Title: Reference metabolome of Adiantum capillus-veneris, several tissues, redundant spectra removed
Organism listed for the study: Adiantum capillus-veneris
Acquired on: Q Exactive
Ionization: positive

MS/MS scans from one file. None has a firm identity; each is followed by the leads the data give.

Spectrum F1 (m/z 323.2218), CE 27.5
55.0187 70 C3H3O+
55.0550 77 C4H7+
57.0344 251 C3H5O+
67.0551 250 C5H7+
79.0549 149 C6H7+
81.0706 188 C6H9+
85.0654 312 C5H9O+
91.0546 102 C7H7+
93.0704 133 C7H9+
95.0497 335 C6H7O+
95.0860 88 C7H11+
105.0704 103 C8H9+
107.0860 106 C8H11+
109.0653 273 C7H9O+
113.0601 999 C6H9O2+
117.0703 70 C9H9+
119.0853 88 C9H11+
131.0856 98 C10H11+
135.0804 271 C9H11O+
217.1593 110 C15H21O+
273.1854 165 C18H25O2+
291.1956 471 C18H27O3+
Annotation?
A weak lead: FA 18:4;O2 methyl ester, C19H30O4, [M+H]+.

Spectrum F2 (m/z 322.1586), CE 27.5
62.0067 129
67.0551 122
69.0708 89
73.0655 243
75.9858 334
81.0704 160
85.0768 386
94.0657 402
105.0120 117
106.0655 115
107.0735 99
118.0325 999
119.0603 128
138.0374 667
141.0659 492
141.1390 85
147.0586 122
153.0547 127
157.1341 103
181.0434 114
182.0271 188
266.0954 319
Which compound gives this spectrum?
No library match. Candidate ion formulas, none certain: C16H24N3O2S+, score 0.43. Precursor loses C4H8 to 266.0954. Small ions: 157.1341 C8H17N2O+, 141.1390 C8H17N2+, 141.0659 C6H9N2O2+, 119.0603 C7H7N2+, 106.0655 C7H8N+, 94.0657 C6H8N+, 81.0704 C6H9+.

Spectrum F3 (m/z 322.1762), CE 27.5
55.0551 93 C4H7+
69.0708 48 C5H9+
72.0816 59 C4H10N+
73.0655 221 C4H9O+
79.0549 35
81.0705 72 C6H9+
93.0704 41 C7H9+
94.0656 33
95.0863 44 C7H11+
97.0654 42 C6H9O+
100.0762 999 C5H10NO+
105.0704 31
115.0868 29
118.0866 91 C5H12NO2+
132.0473 35
137.0599 60 C8H9O2+
141.0660 59 C6H9N2O2+
149.0600 30
157.1338 80 C8H17N2O+
200.2012 29
217.1019 33
276.1231 97 C15H18NO4+
Annotation?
C16H24N3O4+; most likely C16H23N3O4 as [M+H]+. No structure assigned.

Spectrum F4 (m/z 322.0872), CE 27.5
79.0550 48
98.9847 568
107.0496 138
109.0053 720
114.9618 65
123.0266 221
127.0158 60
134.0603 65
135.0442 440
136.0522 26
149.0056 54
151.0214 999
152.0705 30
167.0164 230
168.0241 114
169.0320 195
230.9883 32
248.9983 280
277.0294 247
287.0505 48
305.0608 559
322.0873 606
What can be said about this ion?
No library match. Candidate ion formulas, none certain: C17H17NNaO2S+, score 0.20. Precursor loses NH3 to 305.0608, C2H7N to 277.0294. Small ions: 107.0496 C7H7O+.

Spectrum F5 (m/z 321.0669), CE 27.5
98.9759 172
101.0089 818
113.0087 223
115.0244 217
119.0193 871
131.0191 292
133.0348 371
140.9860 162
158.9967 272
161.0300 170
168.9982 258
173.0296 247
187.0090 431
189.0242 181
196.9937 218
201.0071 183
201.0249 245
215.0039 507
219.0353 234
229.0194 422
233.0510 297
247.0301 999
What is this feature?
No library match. Formula: undetermined. Precursor loses C5H8O4 to 189.0242.

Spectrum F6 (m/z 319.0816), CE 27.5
55.0188 45 C3H3O+
67.0550 20
69.0707 351 C5H9+
79.0549 49 C6H7+
81.0708 38
95.0860 20
97.0654 158 C6H9O+
107.0863 33
109.1015 20
119.0858 22
121.0288 170 C7H5O2+
123.1172 58
177.0188 39
205.0134 202
223.0239 999 C10H7O6+
301.0710 139 C16H13O6+
319.0815 841 precursor
Annotation?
C16H15O7+; most likely C16H14O7 as [M+H]+. No structure assigned.

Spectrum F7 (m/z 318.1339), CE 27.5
91.0549 132 C7H7+
95.0498 63 C6H7O+
109.1015 20
110.1050 22
119.0496 101 C8H7O+
123.0444 460 C7H7O2+
137.0599 999 C8H9O2+
138.0552 29
154.0865 275 C8H12NO2+
156.0656 22
165.0550 119 C9H9O3+
189.1319 25
300.1601 28
318.1331 24 precursor
Best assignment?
Tentatively O=C(CCc1ccc(O)c(O)c1)NCCc1ccc(O)c(O)c1 (C17H19NO5, [M+H]+). Class: Phenols.
Structure candidates for C17H19NO5 [M+H]+, most likely first: 0.51 O=C(CCc1ccc(O)c(O)c1)NCCc1ccc(O)c(O)c1; 0.49 other

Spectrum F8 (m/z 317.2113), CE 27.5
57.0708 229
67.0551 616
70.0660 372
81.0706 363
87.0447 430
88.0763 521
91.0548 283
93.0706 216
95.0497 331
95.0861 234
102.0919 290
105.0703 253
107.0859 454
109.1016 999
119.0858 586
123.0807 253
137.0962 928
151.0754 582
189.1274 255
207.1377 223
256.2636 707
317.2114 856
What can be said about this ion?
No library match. Formula: undetermined. Small ions: 137.0962 C9H13O+, 123.0807 C8H11O+, 119.0858 C9H11+, 109.1016 C8H13+, 107.0859 C8H11+, 105.0703 C8H9+, 102.0919 C5H12NO+, 95.0861 C7H11+, 95.0497 C6H7O+, 93.0706 C7H9+, 91.0548 C7H7+, 88.0763 C4H10NO+, 87.0447 C4H7O2+. Commonly read as 91.0548 (benzyl or tropylium), though other structures fit.
